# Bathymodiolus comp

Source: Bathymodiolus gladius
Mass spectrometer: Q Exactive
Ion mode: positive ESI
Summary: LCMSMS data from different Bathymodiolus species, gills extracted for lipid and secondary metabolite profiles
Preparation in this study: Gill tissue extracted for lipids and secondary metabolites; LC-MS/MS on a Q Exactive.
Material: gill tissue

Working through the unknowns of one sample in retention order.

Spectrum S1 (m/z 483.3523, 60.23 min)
57.0342;5% C3H5O+ / 59.0499;100% C3H7O+ / 67.0549;4% C5H7+ / 69.0705;4% C5H9+ /
81.0703;6% C6H9+ / 83.0863;6% C6H11+ / 86.0970;7% / 89.0603;5% C4H9O2+ /
90.9770;4% / 95.0860;7% C7H11+ / 101.0601;18% C5H9O2+ / 117.0913;17% C6H13O2+ /
476.3125;4%
Result: [M+H]+ of C24H50O9; probably PPG (8), CC(O)COC(C)COC(C)COC(C)COC(C)COC(C)COC(C)COC(C)CO or a near isomer. Likely class: Organooxygen compounds. Estimated probability 0.85.
Structure candidates for C24H50O9 [M+H]+, most likely first: PPG (8), CC(O)COC(C)COC(C)COC(C)COC(C)COC(C)COC(C)COC(C)CO 0.13 | CC(O)COC(C)COC(C)COC(C)COCC(C)OCC(C)OCC(C)OCC(C)O 0.08 | something else 0.79

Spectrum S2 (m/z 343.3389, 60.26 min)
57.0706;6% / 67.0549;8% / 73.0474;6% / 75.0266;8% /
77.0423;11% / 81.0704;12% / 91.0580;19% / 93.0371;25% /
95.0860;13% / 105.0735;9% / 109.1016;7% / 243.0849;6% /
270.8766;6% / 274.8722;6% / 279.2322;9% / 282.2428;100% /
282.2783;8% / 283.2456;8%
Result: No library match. No formula scored well. Low-mass fragments fit 109.1016 C8H13+, 95.0860 C7H11+, 81.0704 C6H9+, 67.0549 C5H7+.

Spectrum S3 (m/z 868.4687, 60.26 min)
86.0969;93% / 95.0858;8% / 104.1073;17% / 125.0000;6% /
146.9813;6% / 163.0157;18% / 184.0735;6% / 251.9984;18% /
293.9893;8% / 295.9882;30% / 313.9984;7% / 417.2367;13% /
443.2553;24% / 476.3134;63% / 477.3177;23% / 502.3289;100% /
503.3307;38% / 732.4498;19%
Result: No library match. No formula scored well. Low-mass fragments fit 104.1073 C5H14NO+, 95.0858 C7H11+, 86.0969 C5H12N+. Possible markers: 104.1073 (choline).

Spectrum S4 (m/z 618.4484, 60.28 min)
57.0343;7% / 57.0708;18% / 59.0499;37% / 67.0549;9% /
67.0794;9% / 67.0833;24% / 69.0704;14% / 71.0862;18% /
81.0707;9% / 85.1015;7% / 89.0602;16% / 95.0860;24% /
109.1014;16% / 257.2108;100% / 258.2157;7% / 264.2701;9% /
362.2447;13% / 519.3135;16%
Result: The ion is C33H65NO7P+.

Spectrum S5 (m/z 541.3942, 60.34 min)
57.0341;8% C3H5O+ / 59.0499;100% C3H7O+ / 69.0705;6% C5H9+ / 81.0703;7% C6H9+ /
89.0601;8% C4H9O2+ from *COC(C)CO / 90.9771;8% / 101.0600;13% C5H9O2+ / 104.1074;6% /
115.0755;5% C6H11O2+ / 117.0912;16% C6H13O2+ / 133.0858;5% C6H13O3+ / 364.7800;5% /
522.5140;5%
Result: [M+H]+ of C27H56O10, probably PPG (9), CC(O)COC(C)COC(C)COC(C)COC(C)COC(C)COC(C)COC(C)COC(C)CO. Likely class: Organooxygen compounds. Estimated probability 0.70.
Structure candidates for C27H56O10 [M+H]+, most likely first: PPG (9), CC(O)COC(C)COC(C)COC(C)COC(C)COC(C)COC(C)COC(C)COC(C)CO 0.70 | something else 0.30

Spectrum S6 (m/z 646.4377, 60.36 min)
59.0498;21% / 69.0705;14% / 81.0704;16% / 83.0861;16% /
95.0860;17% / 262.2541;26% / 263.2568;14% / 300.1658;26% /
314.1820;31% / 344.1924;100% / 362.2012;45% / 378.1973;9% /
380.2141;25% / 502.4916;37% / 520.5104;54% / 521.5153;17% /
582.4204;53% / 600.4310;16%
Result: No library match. No formula scored well. Low-mass fragments fit 95.0860 C7H11+, 83.0861 C6H11+, 81.0704 C6H9+, 69.0705 C5H9+, 59.0498 C3H7O+.

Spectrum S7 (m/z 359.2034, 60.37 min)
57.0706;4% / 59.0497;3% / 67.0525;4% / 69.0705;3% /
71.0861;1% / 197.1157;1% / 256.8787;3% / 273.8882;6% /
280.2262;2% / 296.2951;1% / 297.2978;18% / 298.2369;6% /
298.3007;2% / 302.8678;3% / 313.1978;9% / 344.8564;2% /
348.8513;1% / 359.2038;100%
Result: Tentative composition C16H32NaO7+. The call may need more than this one scan.

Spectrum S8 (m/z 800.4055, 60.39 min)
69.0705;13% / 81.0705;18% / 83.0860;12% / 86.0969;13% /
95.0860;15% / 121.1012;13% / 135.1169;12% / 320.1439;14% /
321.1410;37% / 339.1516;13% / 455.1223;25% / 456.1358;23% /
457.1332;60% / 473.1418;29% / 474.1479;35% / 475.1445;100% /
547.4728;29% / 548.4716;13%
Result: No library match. No formula scored well. Low-mass fragments fit 135.1169 C10H15+, 121.1012 C9H13+, 95.0860 C7H11+, 86.0969 C5H12N+, 83.0860 C6H11+, 81.0705 C6H9+, 69.0705 C5H9+.

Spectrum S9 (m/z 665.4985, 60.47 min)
59.0500;8% C3H7O+ / 69.0706;4% C5H9+ / 89.0603;4% / 90.9769;6% /
95.0857;5% C7H11+ / 130.0029;23% / 148.0135;100% C2H8NNaO3P+ / 231.8646;4% /
415.3853;5% / 540.4765;54% C34H63NNaO2+ / 541.4788;5% / 558.4852;75% /
559.4886;14% / 560.5049;5% / 585.3352;6%
Result: C36H71N2NaO5P+; most likely C36H71N2O5P as [M+Na]+. No structure assigned. Another ion of the same compound would help confirm this. Estimated probability 0.82.

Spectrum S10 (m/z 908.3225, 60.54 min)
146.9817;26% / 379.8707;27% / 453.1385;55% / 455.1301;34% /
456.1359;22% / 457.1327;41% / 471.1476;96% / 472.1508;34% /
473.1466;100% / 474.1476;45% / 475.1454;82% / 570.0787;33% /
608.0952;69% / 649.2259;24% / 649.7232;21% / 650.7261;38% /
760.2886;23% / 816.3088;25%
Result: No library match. No formula scored well.

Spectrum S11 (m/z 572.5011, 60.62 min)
55.0550;3% C4H7+ / 57.0706;3% C4H9+ / 59.0499;12% C3H7O+ / 67.0549;6% C5H7+ /
69.0705;3% C5H9+ / 71.0861;3% C5H11+ / 79.0548;2% C6H7+ / 81.0704;10% C6H9+ /
83.0861;2% C6H11+ / 89.0604;2% / 93.0702;5% C7H9+ / 95.0859;11% C7H11+ /
97.1015;2% C7H13+ / 107.0859;2% C8H11+ / 121.1013;3% C9H13+ / 133.0862;2% /
290.2437;2% / 572.5012;100% C35H67NNaO3+ (precursor)
Result: C35H67NNaO3+; most likely C35H67NO3 as [M+Na]+. No structure assigned. Estimated probability 0.77.

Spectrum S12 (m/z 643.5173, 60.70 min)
67.0549;6% C5H7+ / 69.0704;4% C5H9+ / 81.0704;9% C6H9+ / 83.0861;5% C6H11+ /
95.0859;9% C7H11+ / 109.1014;6% C8H13+ / 262.2529;56% C18H32N+ / 263.2566;4% /
280.2633;21% C18H34NO+ / 500.4830;100% C34H62NO+ / 501.4869;16% / 518.4936;24% C34H64NO2+ /
519.4963;5%
Result: Tentatively CCCCCCCCCC=CCCC=CC(O)C(COP(=O)(O)CCN)NC(=O)CCCCCCCCCCCCCCC or a related isomer (C36H71N2O5P, [M+H]+). Estimated probability 0.52.
Structure candidates for C36H71N2O5P [M+H]+, most likely first: CCCCCCCCCC=CCCC=CC(O)C(COP(=O)(O)CCN)NC(=O)CCCCCCCCCCCCCCC 0.28 | something else 0.72

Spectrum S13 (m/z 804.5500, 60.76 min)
69.0705;8% C5H9+ / 71.0735;7% / 81.0707;13% C6H9+ / 86.0969;48% C5H12N+ /
95.0860;10% C7H11+ / 146.9817;100% C2H5NaO4P+ / 184.0735;34% / 311.2579;41% C19H35O3+ /
318.3156;4% C22H40N+ / 620.4724;17% / 621.4839;82% / 622.4927;14%
Result: C44H80NNaO8P+; most likely C44H80NO8P as [M+Na]+. No structure assigned. Likely class: Glycerophospholipids. Estimated probability 0.89.

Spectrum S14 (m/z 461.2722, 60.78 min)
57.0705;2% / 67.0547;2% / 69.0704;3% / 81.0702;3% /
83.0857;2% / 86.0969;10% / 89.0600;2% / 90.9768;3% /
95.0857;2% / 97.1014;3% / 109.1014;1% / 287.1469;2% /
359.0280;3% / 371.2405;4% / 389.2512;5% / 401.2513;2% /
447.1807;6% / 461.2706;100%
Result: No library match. No formula scored well. Neutral losses: C2H4O2 to 401.2513. Low-mass fragments fit 109.1014 C8H13+, 97.1014 C7H13+, 95.0857 C7H11+, 89.0600 C4H9O2+, 86.0969 C5H12N+, 83.0857 C6H11+, 81.0702 C6H9+, 69.0704 C5H9+, 67.0547 C5H7+, 57.0705 C4H9+. Possible markers: 89.0600 (polyethylene glycol unit).

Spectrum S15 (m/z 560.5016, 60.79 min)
52.0302;1% / 59.0500;9% C3H7O+ / 81.0704;2% C6H9+ / 83.0861;2% C6H11+ /
86.0968;2% C5H12N+ / 89.0598;2% / 95.0858;2% C7H11+ / 104.1075;1% C5H14NO+ /
125.8940;1% / 191.1311;1% / 364.7813;2% / 461.2730;9% /
560.5007;100% C34H67NNaO3+ (precursor)
Result: Tentative composition C34H67NNaO3+. Estimated probability 0.50.

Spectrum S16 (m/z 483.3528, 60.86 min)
57.0343;8% C3H5O+ / 59.0499;100% C3H7O+ / 67.0549;5% C5H7+ / 69.0706;6% C5H9+ /
81.0702;7% C6H9+ / 83.0860;5% C6H11+ / 86.0968;9% / 89.0603;8% C4H9O2+ /
95.0862;6% C7H11+ / 97.1016;4% C7H13+ / 101.0600;14% C5H9O2+ / 117.0913;21% C6H13O2+ /
133.0862;5% C6H13O3+
Result: [M+H]+ of C24H50O9; probably PPG (8), CC(O)COC(C)COC(C)COC(C)COC(C)COC(C)COC(C)COC(C)CO or a near isomer. Likely class: Organooxygen compounds. Estimated probability 0.85.
Structure candidates for C24H50O9 [M+H]+, most likely first: PPG (8), CC(O)COC(C)COC(C)COC(C)COC(C)COC(C)COC(C)COC(C)CO 0.13 | CC(O)COC(C)COC(C)COC(C)COCC(C)OCC(C)OCC(C)OCC(C)O 0.08 | something else 0.79

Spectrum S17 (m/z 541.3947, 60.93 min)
57.0343;11% C3H5O+ / 57.0707;6% C4H9+ / 59.0499;100% C3H7O+ / 81.0704;7% C6H9+ /
89.0601;12% C4H9O2+ from *COC(C)CO / 90.9770;8% / 101.0599;15% C5H9O2+ / 104.1074;6% /
117.0913;21% C6H13O2+
Result: [M+H]+ of C27H56O10, probably PPG (9), CC(O)COC(C)COC(C)COC(C)COC(C)COC(C)COC(C)COC(C)COC(C)CO. Likely class: Organooxygen compounds. Estimated probability 0.71.
Structure candidates for C27H56O10 [M+H]+, most likely first: PPG (9), CC(O)COC(C)COC(C)COC(C)COC(C)COC(C)COC(C)COC(C)COC(C)CO 0.71 | something else 0.29

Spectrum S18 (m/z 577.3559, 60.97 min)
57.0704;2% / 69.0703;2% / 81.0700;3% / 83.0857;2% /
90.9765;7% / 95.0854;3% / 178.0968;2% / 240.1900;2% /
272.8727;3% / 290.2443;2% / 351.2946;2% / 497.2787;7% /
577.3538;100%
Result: Tentative composition C33H53O6S+. A better scan would help confirm this.

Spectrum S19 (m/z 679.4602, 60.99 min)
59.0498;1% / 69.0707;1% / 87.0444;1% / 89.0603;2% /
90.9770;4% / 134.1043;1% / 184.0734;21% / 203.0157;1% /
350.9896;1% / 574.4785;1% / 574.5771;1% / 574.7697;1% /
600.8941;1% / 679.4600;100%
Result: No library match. No formula scored well. Low-mass fragments fit 89.0603 C4H9O2+, 59.0498 C3H7O+.

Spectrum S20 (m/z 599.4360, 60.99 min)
57.0343;7% C3H5O+ / 59.0499;100% C3H7O+ / 69.0705;6% C5H9+ / 81.0704;14% C6H9+ /
89.0604;4% C4H9O2+ / 90.9772;14% / 95.0861;5% C7H11+ / 101.0601;21% C5H9O2+ /
117.0913;26% C6H13O2+ / 364.7809;5% / 599.4397;15% C30H63O11+ (precursor)
Result: Tentatively CC(O)COC(C)COC(C)COC(C)COC(C)COCC(C)OCC(C)OCC(C)OCC(C)OCC(C)O or a related isomer (C30H62O11, [M+H]+). Likely class: Organooxygen compounds. Estimated probability 0.52.
Structure candidates for C30H62O11 [M+H]+, most likely first: PPG (10), CC(O)COC(C)COC(C)COC(C)COC(C)COC(C)COC(C)COC(C)COC(C)COC(C)CO 0.30 | CC(O)COC(C)COC(C)COC(C)COC(C)COCC(C)OCC(C)OCC(C)OCC(C)OCC(C)O 0.13 | something else 0.57

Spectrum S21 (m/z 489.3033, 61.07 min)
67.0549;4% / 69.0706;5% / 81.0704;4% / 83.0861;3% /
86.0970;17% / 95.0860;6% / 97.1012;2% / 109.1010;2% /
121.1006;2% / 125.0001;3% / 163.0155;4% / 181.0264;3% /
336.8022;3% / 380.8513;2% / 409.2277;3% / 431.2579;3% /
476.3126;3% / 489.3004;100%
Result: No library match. No formula scored well. Low-mass fragments fit 109.1010 C8H13+, 97.1012 C7H13+, 95.0860 C7H11+, 86.0970 C5H12N+, 83.0861 C6H11+, 81.0704 C6H9+, 69.0706 C5H9+, 67.0549 C5H7+.

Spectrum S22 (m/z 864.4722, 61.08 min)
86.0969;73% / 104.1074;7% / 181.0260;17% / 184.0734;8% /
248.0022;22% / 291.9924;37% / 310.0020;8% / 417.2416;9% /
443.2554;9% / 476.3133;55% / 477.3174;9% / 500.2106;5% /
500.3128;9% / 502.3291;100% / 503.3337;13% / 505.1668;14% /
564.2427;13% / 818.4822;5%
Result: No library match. No formula scored well. Low-mass fragments fit 104.1074 C5H14NO+, 86.0969 C5H12N+.

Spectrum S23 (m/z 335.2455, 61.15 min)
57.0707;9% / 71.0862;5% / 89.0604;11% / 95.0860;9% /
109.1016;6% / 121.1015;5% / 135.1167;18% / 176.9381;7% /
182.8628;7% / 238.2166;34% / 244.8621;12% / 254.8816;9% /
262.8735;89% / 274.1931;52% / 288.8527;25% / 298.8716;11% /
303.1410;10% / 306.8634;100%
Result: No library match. No formula scored well. Low-mass fragments fit 135.1167 C10H15+, 109.1016 C8H13+, 95.0860 C7H11+, 89.0604 C4H9O2+, 71.0862 C5H11+.

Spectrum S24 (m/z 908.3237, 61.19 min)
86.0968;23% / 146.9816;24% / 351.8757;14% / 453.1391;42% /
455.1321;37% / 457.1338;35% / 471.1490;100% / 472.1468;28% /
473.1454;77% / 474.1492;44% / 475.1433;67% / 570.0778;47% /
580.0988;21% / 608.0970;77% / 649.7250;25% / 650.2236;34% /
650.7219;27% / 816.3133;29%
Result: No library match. No formula scored well. Low-mass fragments fit 86.0968 C5H12N+.

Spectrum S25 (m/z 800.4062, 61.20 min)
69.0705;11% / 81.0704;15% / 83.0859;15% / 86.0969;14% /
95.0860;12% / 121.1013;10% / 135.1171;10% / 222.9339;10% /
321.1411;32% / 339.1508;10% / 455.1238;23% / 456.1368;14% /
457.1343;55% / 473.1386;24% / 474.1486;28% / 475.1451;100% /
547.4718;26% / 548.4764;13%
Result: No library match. No formula scored well. Low-mass fragments fit 135.1171 C10H15+, 121.1013 C9H13+, 95.0860 C7H11+, 86.0969 C5H12N+, 83.0859 C6H11+, 81.0704 C6H9+, 69.0705 C5H9+.
